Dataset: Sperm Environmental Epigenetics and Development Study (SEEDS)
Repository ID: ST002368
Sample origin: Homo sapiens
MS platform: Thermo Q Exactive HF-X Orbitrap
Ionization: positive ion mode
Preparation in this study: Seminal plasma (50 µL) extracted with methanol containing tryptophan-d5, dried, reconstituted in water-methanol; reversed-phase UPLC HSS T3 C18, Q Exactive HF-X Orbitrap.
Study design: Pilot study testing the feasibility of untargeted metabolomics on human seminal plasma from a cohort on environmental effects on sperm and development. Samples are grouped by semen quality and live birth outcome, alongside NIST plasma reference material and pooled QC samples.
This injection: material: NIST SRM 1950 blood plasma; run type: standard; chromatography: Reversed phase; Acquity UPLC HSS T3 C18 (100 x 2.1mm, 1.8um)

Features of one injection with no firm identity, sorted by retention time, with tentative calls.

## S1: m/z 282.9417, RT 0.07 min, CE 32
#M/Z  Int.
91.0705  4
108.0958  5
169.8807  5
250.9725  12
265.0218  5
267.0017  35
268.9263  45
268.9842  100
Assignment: Likely inorganic or metal-containing ion. The spectrum may be mixed.

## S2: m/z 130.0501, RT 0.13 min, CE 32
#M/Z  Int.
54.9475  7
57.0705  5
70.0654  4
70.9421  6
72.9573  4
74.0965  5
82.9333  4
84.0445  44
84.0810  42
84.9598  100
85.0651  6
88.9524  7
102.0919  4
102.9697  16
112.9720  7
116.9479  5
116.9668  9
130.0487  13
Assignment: Losses from the precursor: CH2O2 to 84.0445. The ion is C5H8NO3+. Some main peaks are unassigned, so the spectrum may be mixed. The spectrum may be mixed.

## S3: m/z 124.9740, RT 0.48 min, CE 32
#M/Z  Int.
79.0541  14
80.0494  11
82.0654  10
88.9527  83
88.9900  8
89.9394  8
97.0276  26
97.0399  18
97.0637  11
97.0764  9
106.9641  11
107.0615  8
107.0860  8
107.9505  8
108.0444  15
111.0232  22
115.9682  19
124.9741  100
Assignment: Losses from the precursor: 2 H2O to 88.9527. The spectrum may be mixed.

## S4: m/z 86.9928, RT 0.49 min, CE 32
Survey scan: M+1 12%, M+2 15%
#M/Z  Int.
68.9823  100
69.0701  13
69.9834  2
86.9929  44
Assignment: Likely inorganic or metal-containing ion. A better scan would help confirm this.

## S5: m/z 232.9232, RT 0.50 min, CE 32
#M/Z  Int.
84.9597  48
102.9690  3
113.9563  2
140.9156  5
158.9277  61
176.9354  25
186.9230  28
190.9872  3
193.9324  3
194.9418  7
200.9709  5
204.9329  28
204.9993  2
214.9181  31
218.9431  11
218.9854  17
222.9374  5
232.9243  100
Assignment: Likely inorganic or metal-containing ion. The spectrum may be mixed.

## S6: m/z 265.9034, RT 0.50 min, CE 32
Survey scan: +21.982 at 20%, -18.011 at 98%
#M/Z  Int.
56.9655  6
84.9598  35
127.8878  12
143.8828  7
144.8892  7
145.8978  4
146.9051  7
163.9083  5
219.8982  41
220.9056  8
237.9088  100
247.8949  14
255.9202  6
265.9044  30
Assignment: Likely inorganic or metal-containing ion.

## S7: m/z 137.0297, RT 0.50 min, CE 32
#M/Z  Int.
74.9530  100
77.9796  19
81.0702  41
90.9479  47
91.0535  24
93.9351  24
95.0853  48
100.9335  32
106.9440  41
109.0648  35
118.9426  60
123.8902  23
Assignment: No confident match or formula. The spectrum may be mixed.

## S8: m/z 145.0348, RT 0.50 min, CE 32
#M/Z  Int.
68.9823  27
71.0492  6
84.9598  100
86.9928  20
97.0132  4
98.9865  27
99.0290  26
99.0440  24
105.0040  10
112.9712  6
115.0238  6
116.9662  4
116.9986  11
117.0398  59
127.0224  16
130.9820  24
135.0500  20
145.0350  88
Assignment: Losses from the precursor: CO to 117.0398. The spectrum may be mixed.
